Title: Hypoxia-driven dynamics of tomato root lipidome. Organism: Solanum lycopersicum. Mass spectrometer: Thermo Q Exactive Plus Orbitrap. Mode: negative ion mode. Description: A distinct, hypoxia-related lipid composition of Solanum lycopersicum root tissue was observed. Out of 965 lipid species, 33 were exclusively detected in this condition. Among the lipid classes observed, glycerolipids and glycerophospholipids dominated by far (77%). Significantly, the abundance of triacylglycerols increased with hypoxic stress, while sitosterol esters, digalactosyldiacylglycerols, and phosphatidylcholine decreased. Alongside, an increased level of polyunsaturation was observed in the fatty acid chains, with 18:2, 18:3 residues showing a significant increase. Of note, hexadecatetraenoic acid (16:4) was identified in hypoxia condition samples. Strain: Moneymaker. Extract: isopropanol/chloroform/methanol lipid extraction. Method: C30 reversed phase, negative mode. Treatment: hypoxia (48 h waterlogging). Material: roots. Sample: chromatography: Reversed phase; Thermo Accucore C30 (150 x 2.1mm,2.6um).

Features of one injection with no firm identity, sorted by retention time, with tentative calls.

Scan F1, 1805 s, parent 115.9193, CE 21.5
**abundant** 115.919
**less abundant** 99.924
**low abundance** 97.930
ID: Likely inorganic or metal-containing ion. This scan alone may not settle the call.

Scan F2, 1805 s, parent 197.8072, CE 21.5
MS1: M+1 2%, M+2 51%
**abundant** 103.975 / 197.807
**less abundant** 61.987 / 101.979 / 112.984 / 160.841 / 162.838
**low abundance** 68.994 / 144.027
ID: Likely inorganic or metal-containing ion.

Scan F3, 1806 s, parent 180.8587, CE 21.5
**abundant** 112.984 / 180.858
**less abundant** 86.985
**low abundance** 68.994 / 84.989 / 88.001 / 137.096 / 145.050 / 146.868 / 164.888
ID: Likely inorganic or metal-containing ion. The spectrum may be mixed.

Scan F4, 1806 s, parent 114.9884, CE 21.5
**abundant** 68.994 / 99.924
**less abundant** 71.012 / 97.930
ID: Likely inorganic or metal-containing ion. This scan alone may not settle the call. The spectrum may be mixed.

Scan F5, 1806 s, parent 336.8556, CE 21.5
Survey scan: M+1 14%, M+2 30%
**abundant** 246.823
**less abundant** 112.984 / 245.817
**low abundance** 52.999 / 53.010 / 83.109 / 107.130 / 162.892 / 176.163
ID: Likely inorganic or metal-containing ion. This scan alone may not settle the call.

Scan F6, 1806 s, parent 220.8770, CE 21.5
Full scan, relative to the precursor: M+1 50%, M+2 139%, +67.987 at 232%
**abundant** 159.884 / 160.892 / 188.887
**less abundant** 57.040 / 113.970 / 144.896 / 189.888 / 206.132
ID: Likely inorganic or metal-containing ion.

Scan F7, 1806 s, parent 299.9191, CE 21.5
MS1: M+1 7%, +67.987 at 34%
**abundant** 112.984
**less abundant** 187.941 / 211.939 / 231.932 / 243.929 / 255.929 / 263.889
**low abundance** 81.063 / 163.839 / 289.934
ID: Likely inorganic or metal-containing ion.

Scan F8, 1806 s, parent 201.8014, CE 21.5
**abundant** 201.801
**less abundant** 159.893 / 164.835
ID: Likely inorganic or metal-containing ion. This scan alone may not settle the call.

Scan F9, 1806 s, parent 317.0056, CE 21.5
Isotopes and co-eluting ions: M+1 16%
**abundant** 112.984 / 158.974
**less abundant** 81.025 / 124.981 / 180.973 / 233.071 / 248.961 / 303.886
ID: Likely inorganic or metal-containing ion.

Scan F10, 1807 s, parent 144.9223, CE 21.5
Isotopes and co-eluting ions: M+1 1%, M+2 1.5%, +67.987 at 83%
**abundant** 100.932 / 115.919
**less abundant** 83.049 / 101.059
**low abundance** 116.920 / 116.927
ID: Likely inorganic or metal-containing ion.

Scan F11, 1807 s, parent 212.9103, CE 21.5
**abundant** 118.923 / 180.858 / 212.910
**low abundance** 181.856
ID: Likely inorganic or metal-containing ion.

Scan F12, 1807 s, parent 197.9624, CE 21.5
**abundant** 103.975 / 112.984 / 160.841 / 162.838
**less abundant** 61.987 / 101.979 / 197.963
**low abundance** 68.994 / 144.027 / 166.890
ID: Likely inorganic or metal-containing ion. The spectrum may be mixed.

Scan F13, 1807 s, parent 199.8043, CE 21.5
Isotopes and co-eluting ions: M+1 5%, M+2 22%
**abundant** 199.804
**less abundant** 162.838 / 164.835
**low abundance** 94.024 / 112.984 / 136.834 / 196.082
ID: Likely inorganic or metal-containing ion. This scan alone may not settle the call.

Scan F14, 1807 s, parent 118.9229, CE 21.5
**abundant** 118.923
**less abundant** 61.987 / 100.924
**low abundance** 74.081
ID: Likely inorganic or metal-containing ion. This scan alone may not settle the call. The spectrum may be mixed.

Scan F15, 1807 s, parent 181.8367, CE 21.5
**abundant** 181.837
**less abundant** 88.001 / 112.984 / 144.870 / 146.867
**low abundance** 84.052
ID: Likely inorganic or metal-containing ion.

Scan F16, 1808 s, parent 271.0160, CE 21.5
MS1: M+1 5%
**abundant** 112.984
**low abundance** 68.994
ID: Likely inorganic or metal-containing ion.

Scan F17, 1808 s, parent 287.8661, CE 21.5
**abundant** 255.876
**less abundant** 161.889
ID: Likely inorganic or metal-containing ion. This scan alone may not settle the call.

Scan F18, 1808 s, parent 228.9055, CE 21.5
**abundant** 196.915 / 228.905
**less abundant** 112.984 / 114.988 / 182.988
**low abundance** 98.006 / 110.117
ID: Likely inorganic or metal-containing ion.

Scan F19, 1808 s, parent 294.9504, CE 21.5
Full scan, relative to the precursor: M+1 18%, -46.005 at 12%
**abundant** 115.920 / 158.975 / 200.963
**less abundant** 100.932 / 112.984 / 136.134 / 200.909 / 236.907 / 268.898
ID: Likely inorganic or metal-containing ion.

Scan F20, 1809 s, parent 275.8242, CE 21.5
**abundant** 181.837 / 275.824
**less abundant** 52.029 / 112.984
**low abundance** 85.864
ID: Likely inorganic or metal-containing ion.

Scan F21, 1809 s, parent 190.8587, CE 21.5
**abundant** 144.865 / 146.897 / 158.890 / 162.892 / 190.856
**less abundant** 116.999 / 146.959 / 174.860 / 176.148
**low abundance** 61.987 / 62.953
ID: Likely inorganic or metal-containing ion. The spectrum may be mixed.

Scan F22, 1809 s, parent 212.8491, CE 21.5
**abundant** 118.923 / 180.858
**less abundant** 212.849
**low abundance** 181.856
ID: Likely inorganic or metal-containing ion. The spectrum may be mixed.
